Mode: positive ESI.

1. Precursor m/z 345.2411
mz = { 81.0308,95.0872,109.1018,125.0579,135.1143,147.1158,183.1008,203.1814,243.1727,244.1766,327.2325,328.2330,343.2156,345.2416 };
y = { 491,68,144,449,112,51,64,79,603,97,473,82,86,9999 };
label = ["C3H6NaO+","","C8H13+","C5H10NaO2+","","C11H15+","C10H15O3+","","C15H24NaO+","","","","","C20H34NaO3+ (precursor)"]
Likely formula C20H34O3 ([M+Na]+, ion C20H34NaO3+). It comes off at 502 s.
Candidates for C20H34O3 [M+Na]+, with the chance of each: CC(C)CC(=O)OC1CC2(C)OC(C)(C)C1CC1C(C)CCC12 (0.11); CC1=CCC2(C)CCC(O)(C(C)C)C2C(OC(=O)CC(C)C)C1 (0.05); CCC(C)C(=O)OC(C)(C)C12CC3CC(C1)C(C(C)(C)O)(C3)C2 (0.04); none of these (0.80)

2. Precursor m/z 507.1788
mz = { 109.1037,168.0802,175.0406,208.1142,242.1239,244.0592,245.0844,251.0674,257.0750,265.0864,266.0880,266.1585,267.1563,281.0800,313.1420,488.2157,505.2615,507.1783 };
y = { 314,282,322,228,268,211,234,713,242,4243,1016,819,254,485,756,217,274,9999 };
label = ["","","","","","","","C14H12NaO3+","","C17H13O3+","","","","C17H13O4+","","","","C30H28NaO6+ (precursor)"]
Ion formula probably C30H28NaO6+. This scan alone may not settle the call. It comes off at 497 s.

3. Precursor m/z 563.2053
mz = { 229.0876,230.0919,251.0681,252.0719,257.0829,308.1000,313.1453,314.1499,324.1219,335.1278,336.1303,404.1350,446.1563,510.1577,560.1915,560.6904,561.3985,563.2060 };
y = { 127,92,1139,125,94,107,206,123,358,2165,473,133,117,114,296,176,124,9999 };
label = ["","","C14H12NaO3+","","","","","","","C21H19O4+","","","","","","","","C33H32NaO7+ (precursor)"]
Likely formula C33H32O7 ([M+Na]+, ion C33H32NaO7+). This ion alone may not settle the call. It comes off at 502 s.

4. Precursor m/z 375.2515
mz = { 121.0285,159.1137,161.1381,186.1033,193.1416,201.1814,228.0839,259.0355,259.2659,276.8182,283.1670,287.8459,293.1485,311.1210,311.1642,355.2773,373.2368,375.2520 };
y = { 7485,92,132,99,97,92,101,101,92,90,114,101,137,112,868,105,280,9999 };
label = ["C7H5O2+","","","","","","","","","","","","","","","","","C21H36NaO4+ (precursor)"]
Ion formula probably C21H36NaO4+. This ion alone may not settle the call. It comes off at 490 s.

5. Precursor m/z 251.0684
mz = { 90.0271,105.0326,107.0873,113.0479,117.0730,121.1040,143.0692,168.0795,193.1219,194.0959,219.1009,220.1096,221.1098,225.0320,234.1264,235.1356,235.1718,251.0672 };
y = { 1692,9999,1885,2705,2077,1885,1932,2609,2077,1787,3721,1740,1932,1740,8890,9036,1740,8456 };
Ion formula probably C14H12NaO3+. This scan alone may not settle the call. It comes off at 506 s.

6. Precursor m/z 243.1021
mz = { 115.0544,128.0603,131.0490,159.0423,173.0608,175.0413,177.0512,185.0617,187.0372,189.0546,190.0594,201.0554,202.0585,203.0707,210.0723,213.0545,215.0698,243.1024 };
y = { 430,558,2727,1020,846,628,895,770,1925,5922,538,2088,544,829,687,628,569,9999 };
label = ["C9H7+","","C9H7O+","","","","","","","C11H9O3+","","C12H9O3+","","C12H11O3+","","C13H9O3+","C13H11O3+","C15H15O3+ (precursor)"]
The ion is C15H15O3+. This scan alone may not settle the call. It comes off at 486 s.
Candidates for C15H16O4 [M+H-H2O]+, with the chance of each: Auraptenol, C=C(C)C(O)Cc1c(OC)ccc2ccc(=O)oc12 (0.19); none of these (0.81)

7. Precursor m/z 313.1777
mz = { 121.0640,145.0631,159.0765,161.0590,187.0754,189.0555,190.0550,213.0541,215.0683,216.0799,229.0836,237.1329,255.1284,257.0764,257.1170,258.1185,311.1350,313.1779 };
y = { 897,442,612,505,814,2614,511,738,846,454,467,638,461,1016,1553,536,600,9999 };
By mass alone: 159.0765 C6H11N2O3+. It comes off at 507 s.

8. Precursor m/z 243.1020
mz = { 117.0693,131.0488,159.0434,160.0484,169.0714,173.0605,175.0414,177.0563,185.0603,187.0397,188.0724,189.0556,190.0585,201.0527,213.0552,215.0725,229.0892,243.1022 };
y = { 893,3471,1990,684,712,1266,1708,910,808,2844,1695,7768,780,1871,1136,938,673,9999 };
The ion is C15H15O3+. This scan alone may not settle the call. It comes off at 498 s.

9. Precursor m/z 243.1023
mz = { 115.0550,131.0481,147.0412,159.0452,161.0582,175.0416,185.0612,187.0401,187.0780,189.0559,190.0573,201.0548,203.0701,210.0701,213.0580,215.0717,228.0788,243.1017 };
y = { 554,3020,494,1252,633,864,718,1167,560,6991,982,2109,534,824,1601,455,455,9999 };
The ion is C15H15O3+. This scan alone may not settle the call. It comes off at 506 s.

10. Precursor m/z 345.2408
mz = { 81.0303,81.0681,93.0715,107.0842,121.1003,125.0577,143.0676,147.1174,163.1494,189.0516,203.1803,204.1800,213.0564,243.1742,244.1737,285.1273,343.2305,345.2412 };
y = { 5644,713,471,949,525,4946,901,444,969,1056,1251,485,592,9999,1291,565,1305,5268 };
label = ["C3H6NaO+","","","","C9H13+","C5H10NaO2+","C5H12NaO3+","C11H15+","","C9H10NaO3+","C15H23+","","","C17H23O+","","","","C20H34NaO3+ (precursor)"]
Likely formula C20H34O3 ([M+Na]+, ion C20H34NaO3+). It comes off at 486 s.
Candidates for C20H34O3 [M+Na]+, with the chance of each: CC(C)CC(=O)OC1CC2(C)OC(C)(C)C1CC1C(C)CCC12 (0.11); CC1=CCC2(C)CCC(O)(C(C)C)C2C(OC(=O)CC(C)C)C1 (0.05); CCC(C)C(=O)OC(C)(C)C12CC3CC(C1)C(C(C)(C)O)(C3)C2 (0.04); none of these (0.80)

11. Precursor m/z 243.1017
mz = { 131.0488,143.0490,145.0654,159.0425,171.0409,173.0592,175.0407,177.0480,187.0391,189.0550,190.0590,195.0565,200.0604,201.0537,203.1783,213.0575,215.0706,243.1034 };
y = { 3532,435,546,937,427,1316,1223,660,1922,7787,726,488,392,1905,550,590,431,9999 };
Neutral losses: C3H6 to 201.0537, C4H8 to 187.0391. Ranked ion formulas (unconfirmed): C15H15O3+ 0.84. Under C15H15O3+: fragments: 215.0706 C13H11O3+, 201.0537 C12H9O3+, 189.0550 C11H9O3+, 187.0391 C11H7O3+, 173.0592 C11H9O2+, 145.0654 C10H9O+, 143.0490 C10H7O+, 131.0488 C9H7O+. It comes off at 503 s.

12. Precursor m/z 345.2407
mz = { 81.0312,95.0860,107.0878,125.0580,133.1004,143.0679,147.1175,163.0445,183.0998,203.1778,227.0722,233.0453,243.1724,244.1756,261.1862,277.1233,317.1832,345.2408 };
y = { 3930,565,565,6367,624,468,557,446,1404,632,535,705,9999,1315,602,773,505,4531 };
label = ["C3H6NaO+","C7H11+","","C5H10NaO2+","C10H13+","C5H12NaO3+","C11H15+","","C8H16NaO3+","","","","C15H24NaO+","","","","","C20H34NaO3+ (precursor)"]
Likely formula C20H34O3 ([M+Na]+, ion C20H34NaO3+). It comes off at 489 s.
Candidates for C20H34O3 [M+Na]+, with the chance of each: CC(C)CC(=O)OC1CC2(C)OC(C)(C)C1CC1C(C)CCC12 (0.11); CC1=CCC2(C)CCC(O)(C(C)C)C2C(OC(=O)CC(C)C)C1 (0.05); CCC(C)C(=O)OC(C)(C)C12CC3CC(C1)C(C(C)(C)O)(C3)C2 (0.04); none of these (0.80)

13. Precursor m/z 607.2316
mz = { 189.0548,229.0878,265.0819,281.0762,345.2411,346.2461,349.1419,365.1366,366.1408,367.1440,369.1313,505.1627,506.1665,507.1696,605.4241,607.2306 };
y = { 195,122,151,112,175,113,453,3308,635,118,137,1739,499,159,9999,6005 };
Ion formula probably C35H36NaO8+. It comes off at 497 s.

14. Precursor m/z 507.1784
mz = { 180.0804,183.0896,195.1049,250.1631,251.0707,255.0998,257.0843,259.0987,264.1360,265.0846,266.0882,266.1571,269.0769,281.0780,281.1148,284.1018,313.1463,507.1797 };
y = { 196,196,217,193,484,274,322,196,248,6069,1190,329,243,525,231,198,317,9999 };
Ion formula probably C30H28NaO6+. It comes off at 496 s.

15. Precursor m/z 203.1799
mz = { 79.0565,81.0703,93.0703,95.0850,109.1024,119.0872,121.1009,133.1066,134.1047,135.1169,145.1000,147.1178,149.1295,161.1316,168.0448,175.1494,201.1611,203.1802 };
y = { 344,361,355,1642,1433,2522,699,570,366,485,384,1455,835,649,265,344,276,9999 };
The ion is C15H23+. It comes off at 506 s.

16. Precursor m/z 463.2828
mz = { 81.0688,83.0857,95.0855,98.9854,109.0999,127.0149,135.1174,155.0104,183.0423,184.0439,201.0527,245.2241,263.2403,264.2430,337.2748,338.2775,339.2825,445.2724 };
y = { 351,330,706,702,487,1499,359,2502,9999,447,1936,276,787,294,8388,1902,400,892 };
label = ["","","C7H11+","","","C2H8O4P+","","C3H8O5P+","C5H12O5P+","","C5H14O6P+","","","","C21H37O3+","","","C23H42O6P+"]
Tentatively CCCCCC=CCC=CCCCCCCCC(=O)OCC(O)COP(=O)(O)OCC or a related isomer (C23H43O7P, [M+H]+). Class: Glycerophospholipids. It comes off at 488 s.
Candidates for C23H43O7P [M+H]+, with the chance of each: CCCCCC=CCC=CCCCCCCCC(=O)OCC(O)COP(=O)(O)OCC (0.41); CCCCCC=CCC=CCCCCCCCC(=O)OC(CO)COP(=O)(O)OCC (in silico) (0.05); none of these (0.54)

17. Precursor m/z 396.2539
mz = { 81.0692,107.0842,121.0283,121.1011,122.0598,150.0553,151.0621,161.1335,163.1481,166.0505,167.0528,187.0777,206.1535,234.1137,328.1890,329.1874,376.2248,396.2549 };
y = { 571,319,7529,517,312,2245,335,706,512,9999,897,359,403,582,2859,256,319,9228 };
label = ["C6H9+","","C7H5O2+","C9H13+","","C8H8NO2+","","","C12H19+","C8H8NO3+","","","C13H20NO+","","","","","C25H34NO3+ (precursor)"]
Ion formula probably C25H34NO3+. It comes off at 496 s.

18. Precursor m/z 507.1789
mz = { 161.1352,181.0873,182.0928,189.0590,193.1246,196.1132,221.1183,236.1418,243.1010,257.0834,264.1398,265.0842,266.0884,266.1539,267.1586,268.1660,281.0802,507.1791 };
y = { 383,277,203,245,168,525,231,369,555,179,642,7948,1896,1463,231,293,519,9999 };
label = ["","","","","","","","","C15H15O3+","","","C15H14NaO3+","","","","","C17H13O4+","C30H28NaO6+ (precursor)"]
Ion formula probably C30H28NaO6+. It comes off at 495 s.

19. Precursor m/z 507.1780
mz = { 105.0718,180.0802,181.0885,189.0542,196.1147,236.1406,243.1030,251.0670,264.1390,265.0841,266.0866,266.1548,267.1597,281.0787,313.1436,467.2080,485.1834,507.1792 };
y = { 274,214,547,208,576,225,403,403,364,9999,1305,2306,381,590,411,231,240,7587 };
label = ["","","","","","","","C14H12NaO3+","","C15H14NaO3+","","","","C15H14NaO4+","C19H21O4+","","","C30H28NaO6+ (precursor)"]
Ion formula probably C30H28NaO6+. It comes off at 494 s.

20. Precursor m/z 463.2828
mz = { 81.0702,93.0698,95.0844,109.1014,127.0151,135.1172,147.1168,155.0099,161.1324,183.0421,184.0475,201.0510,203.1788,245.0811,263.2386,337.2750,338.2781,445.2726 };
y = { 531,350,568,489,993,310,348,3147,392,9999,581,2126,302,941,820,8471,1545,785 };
label = ["C6H9+","","","C8H13+","C2H8O4P+","","","C3H8O5P+","","C5H12O5P+","","","","","","","","C23H42O6P+"]
Tentatively CCCCCC=CCC=CCCCCCCCC(=O)OCC(O)COP(=O)(O)OCC or a related isomer (C23H43O7P, [M+H]+). Class: Glycerophospholipids. It comes off at 490 s.
Candidates for C23H43O7P [M+H]+, with the chance of each: CCCCCC=CCC=CCCCCCCCC(=O)OCC(O)COP(=O)(O)OCC (0.41); CCCCCC=CCC=CCCCCCCCC(=O)OC(CO)COP(=O)(O)OCC (in silico) (0.05); none of these (0.54)

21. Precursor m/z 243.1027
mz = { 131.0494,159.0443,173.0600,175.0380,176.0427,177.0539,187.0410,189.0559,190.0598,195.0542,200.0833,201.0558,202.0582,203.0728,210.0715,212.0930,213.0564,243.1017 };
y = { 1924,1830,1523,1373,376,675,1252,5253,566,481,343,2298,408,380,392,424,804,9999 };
The ion is C15H15O3+. This scan alone may not settle the call. It comes off at 505 s.

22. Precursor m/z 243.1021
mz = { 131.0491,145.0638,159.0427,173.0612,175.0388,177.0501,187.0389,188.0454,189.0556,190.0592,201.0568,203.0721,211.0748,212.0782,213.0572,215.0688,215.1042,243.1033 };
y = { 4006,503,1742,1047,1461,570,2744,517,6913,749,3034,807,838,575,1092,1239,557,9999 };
Neutral losses: CH4O to 211.0748, C4H8 to 187.0389, C5H8 to 175.0388. It comes off at 488 s.

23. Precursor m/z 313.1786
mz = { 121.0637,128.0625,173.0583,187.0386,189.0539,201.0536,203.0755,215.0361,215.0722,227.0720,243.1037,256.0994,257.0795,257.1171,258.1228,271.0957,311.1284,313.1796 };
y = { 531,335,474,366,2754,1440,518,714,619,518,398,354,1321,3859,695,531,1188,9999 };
label = ["","","","C11H7O3+","C11H9O3+","C12H9O3+","","","","","","","","C16H17O3+","","","","C20H25O3+ (precursor)"]
Ion formula probably C20H25O3+. This scan alone may not settle the call. It comes off at 507 s.

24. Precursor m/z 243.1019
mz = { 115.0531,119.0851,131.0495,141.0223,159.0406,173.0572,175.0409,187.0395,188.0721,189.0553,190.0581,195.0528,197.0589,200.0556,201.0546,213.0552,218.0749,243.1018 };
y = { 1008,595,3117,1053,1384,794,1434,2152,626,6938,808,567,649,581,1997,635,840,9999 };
label = ["","C9H11+","C9H7O+","","","","","C11H7O3+","","C11H9O3+","","","C13H9O2+","","C12H9O3+","C13H9O3+","","C15H15O3+ (precursor)"]
The ion is C15H15O3+. This scan alone may not settle the call. It comes off at 491 s.
Candidates, with the chance of each: Auraptenol, C=C(C)C(O)Cc1c(OC)ccc2ccc(=O)oc12 as [M+H-H2O]+ (0.20); 7-prop-2-enoxy-8-prop-2-enylchromen-2-one, C=CCOc1ccc2ccc(=O)oc2c1CC=C as [M+H]+ (0.04); none of these (0.76)

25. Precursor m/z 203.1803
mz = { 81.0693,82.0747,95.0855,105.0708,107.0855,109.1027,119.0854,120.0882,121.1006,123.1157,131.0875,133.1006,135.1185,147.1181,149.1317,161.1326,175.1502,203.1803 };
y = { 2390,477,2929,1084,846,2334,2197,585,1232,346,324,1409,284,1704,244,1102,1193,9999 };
label = ["C6H9+","","C7H11+","C8H9+","C8H11+","","C9H11+","","C9H13+","","","C10H13+","","","C11H17+","C12H17+","","C15H23+ (precursor)"]
Likely formula C15H24O ([M+H-H2O]+, ion C15H23+). This scan alone may not settle the call. It comes off at 505 s.
Candidates for C15H24O [M+H-H2O]+, with the chance of each: b-Caryophyllene oxide, C=C1CCC2OC2(C)CCC2C1CC2(C)C (0.12); .beta.-Curcumen-12-ol, CC(=CCCC(C)C1=CCC(C)=CC1)CO (0.04); CC(=CCCC1(C)C2CC3C(C2)C31C)CO (0.03); none of these (0.81)

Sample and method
Source: Citrus sinensis
MS platform: maXis 4G
Preparation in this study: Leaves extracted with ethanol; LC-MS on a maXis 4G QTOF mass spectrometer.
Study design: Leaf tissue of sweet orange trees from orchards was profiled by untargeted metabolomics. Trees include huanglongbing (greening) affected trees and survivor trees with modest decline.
Method: maXis 4G LC-MS
Material: leaf
Extract: ethanol
Dataset: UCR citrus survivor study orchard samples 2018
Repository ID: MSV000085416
